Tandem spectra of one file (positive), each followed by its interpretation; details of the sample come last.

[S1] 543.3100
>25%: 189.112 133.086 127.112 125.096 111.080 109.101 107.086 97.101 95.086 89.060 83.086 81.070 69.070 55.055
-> Small ions: 109.101 C8H13+, 107.086 C8H11+, 97.101 C7H13+, 95.086 C7H11+, 89.060 C4H9O2+, 83.086 C6H11+, 81.070 C6H9+, 69.070 C5H9+, 55.055 C4H7+. Often a marker: 89.060 (polyethylene glycol unit); isomers are possible. tR 3.6 min.

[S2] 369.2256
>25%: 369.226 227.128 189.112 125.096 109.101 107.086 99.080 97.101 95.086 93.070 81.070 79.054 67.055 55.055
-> Ion C20H33O6+, likely [M+H]+ of C20H32O6; structure open. Estimated probability 0.72. tR 3.6 min.
Peak formulas, by exact mass: m/z 369.226 C20H33O6+ precursor; m/z 227.128 C12H19O4+ (C8H14O2 lost); m/z 189.112 C9H17O4+ (C11H16O2 lost); m/z 109.101 C8H13+; m/z 107.086 C8H11+; m/z 99.080 C6H11O+; m/z 97.101 C7H13+; m/z 95.086 C7H11+; m/z 93.070 C7H9+; m/z 81.070 C6H9+; m/z 79.054 C6H7+; m/z 67.055 C5H7+; m/z 55.055 C4H7+

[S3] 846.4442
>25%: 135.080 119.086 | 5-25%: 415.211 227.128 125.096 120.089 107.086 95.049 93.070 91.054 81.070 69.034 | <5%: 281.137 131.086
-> Small ions: 119.086 C9H11+, 107.086 C8H11+, 93.070 C7H9+, 91.054 C7H7+, 81.070 C6H9+, 69.034 C4H5O+. tR 3.6 min.

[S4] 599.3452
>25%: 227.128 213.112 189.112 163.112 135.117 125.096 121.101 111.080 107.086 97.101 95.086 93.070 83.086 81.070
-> Small ions: 135.117 C10H15+, 107.086 C8H11+, 97.101 C7H13+, 95.086 C7H11+, 93.070 C7H9+, 83.086 C6H11+, 81.070 C6H9+. Formula candidates: C31H51O11+ (score 0.12, explains 100%). tR 3.7 min.

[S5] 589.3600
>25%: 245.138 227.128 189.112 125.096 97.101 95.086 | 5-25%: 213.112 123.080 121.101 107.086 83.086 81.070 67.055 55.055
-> Small ions: 107.086 C8H11+, 97.101 C7H13+, 95.086 C7H11+, 83.086 C6H11+, 81.070 C6H9+, 67.055 C5H7+, 55.055 C4H7+. Formula candidates: C30H53O11+ (score 0.20, explains 100%). tR 3.7 min.

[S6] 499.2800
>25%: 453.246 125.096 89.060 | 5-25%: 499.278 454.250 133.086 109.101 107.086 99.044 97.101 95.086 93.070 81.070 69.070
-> Small ions: 109.101 C8H13+, 107.086 C8H11+, 97.101 C7H13+, 95.086 C7H11+, 93.070 C7H9+, 89.060 C4H9O2+, 81.070 C6H9+, 69.070 C5H9+. Often a marker: 89.060 (polyethylene glycol unit); isomers are possible. tR 3.7 min.

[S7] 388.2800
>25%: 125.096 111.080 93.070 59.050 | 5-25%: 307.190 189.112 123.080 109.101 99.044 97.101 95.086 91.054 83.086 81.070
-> Small ions: 109.101 C8H13+, 97.101 C7H13+, 95.086 C7H11+, 93.070 C7H9+, 91.054 C7H7+, 83.086 C6H11+, 81.070 C6H9+, 59.050 C3H7O+. Often a marker: 91.054 (benzyl or tropylium); isomers are possible. Formula candidates: C19H38N3O5+ (score 0.31, explains 96%). tR 3.7 min.

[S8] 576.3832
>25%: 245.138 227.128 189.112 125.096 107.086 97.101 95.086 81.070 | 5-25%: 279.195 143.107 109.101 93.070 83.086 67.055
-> Small ions: 143.107 C8H15O2+, 109.101 C8H13+, 107.086 C8H11+, 97.101 C7H13+, 95.086 C7H11+, 93.070 C7H9+, 83.086 C6H11+, 81.070 C6H9+, 67.055 C5H7+. tR 3.7 min.

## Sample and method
Species: Homo sapiens
Acquired on: Q Exactive
Material: oral cavity swab
Extract: ethanol-water (9:1)
Method: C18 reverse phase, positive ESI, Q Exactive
Time: day 1
